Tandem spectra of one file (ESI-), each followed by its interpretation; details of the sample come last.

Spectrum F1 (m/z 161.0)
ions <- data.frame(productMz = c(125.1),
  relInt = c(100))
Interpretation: Tentative composition C6H3Cl2O-. May be an in-source fragment. Retention time: 48.8 min. Collision energy 35.

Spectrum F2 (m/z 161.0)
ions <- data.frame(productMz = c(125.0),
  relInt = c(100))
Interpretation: Tentative composition C6H3Cl2O-. May be an in-source fragment. Retention time: 48.9 min. Collision energy 35.

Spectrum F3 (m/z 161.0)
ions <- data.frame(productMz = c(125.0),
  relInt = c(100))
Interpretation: Ion formula C6H3Cl2O-; adduct and structure open. May be an in-source fragment. Retention time: 49.1 min. Collision energy 35.

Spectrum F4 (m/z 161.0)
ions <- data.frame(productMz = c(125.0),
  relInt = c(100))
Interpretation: Ion formula C6H3Cl2O-; adduct and structure open. May be an in-source fragment. Retention time: 49.3 min. Collision energy 35.

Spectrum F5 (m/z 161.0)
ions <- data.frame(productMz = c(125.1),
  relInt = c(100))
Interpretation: Ion formula C6H3Cl2O-; adduct and structure open. May be an in-source fragment. Retention time: 49.4 min. Collision energy 35.

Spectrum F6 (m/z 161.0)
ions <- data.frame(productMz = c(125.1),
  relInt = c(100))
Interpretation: Tentative composition C6H3Cl2O-. May be an in-source fragment. Retention time: 49.5 min. Collision energy 35.

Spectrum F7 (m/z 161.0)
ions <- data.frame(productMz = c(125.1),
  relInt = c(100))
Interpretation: Tentative composition C6H3Cl2O-. May be an in-source fragment. Retention time: 49.5 min. Collision energy 35.

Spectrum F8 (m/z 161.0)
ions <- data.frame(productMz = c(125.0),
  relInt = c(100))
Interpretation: Tentative composition C6H3Cl2O-. May be an in-source fragment. Retention time: 49.9 min. Collision energy 35.

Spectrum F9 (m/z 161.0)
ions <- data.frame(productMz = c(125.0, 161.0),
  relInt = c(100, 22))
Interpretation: Tentative composition C6H3Cl2O-. May be an in-source fragment. Retention time: 50.0 min. Collision energy 35.

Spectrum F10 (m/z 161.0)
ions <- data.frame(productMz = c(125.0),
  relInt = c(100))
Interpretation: Tentative composition C6H3Cl2O-. May be an in-source fragment. Estimated probability 0.62. Retention time: 50.0 min. Collision energy 35.

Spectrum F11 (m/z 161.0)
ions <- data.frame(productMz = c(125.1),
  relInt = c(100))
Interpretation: Ion formula C6H3Cl2O-; adduct and structure open. May be an in-source fragment. Retention time: 50.2 min. Collision energy 35.

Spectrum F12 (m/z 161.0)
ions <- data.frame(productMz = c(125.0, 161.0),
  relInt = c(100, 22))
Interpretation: Ion formula C6H3Cl2O-; adduct and structure open. May be an in-source fragment. Retention time: 50.3 min. Collision energy 35.

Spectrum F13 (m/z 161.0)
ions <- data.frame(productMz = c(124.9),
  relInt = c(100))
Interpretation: Ion formula C6H3Cl2O-; adduct and structure open. May be an in-source fragment. Retention time: 50.4 min. Collision energy 35.

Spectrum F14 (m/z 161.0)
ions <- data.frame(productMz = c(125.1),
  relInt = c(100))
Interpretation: Tentative composition C6H3Cl2O-. A better scan would help confirm this. Retention time: 50.5 min. Collision energy 35.

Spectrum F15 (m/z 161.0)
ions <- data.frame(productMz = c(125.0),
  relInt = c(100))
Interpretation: Tentative composition C6H3Cl2O-. A better scan would help confirm this. Retention time: 50.6 min. Collision energy 35.

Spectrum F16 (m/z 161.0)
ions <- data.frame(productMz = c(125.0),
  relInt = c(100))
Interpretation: Ion C6H3Cl2O-, likely [M-H]- of C6H4Cl2O; structure open. Estimated probability 0.73. Retention time: 50.6 min. Collision energy 35.
Candidates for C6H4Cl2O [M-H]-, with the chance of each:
  3,4-Dichlorophenol, Oc1ccc(Cl)c(Cl)c1 25%
  2,5-Dichlorophenol, Oc1cc(Cl)ccc1Cl 15%
  3,5-Dichlorophenol, Oc1cc(Cl)cc(Cl)c1 8%
  2,4-Dichlorophenol, Oc1ccc(Cl)cc1Cl 7%
  2,3-Dichlorophenol, Oc1cccc(Cl)c1Cl 4%
  something else 41%

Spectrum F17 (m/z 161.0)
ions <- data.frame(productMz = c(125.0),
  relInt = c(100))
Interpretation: Tentative composition C6H3Cl2O-. A better scan would help confirm this. Retention time: 50.7 min. Collision energy 35.

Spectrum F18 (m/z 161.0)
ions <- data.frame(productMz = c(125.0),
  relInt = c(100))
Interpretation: Tentative composition C6H3Cl2O-. A better scan would help confirm this. Retention time: 50.7 min. Collision energy 35.

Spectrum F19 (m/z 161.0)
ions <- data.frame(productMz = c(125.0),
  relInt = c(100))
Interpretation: Tentative composition C6H3Cl2O-. A better scan would help confirm this. Retention time: 50.8 min. Collision energy 35.

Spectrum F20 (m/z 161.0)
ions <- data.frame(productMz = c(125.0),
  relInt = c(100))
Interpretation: Tentative composition C6H3Cl2O-. May be an in-source fragment. Retention time: 50.9 min. Collision energy 35.

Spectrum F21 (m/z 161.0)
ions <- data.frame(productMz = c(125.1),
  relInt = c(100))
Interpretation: Ion formula C6H3Cl2O-; adduct and structure open. May be an in-source fragment. Retention time: 51.0 min. Collision energy 35.

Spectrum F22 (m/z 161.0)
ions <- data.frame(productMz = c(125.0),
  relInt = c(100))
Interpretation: Tentative composition C6H3Cl2O-. May be an in-source fragment. Retention time: 51.1 min. Collision energy 35.

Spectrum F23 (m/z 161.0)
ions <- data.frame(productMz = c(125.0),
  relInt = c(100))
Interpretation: Tentative composition C6H3Cl2O-. May be an in-source fragment. Retention time: 51.2 min. Collision energy 35.

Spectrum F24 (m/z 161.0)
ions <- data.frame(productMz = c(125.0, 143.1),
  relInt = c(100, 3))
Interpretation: Tentative composition C6H3Cl2O-. May be an in-source fragment. Retention time: 51.2 min. Collision energy 35.

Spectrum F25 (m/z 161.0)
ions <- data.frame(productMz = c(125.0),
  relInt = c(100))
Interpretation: Tentative composition C6H3Cl2O-. A better scan would help confirm this. Retention time: 51.5 min. Collision energy 35.

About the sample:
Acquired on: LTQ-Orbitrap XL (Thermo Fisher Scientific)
Run details: blank or medium control
Data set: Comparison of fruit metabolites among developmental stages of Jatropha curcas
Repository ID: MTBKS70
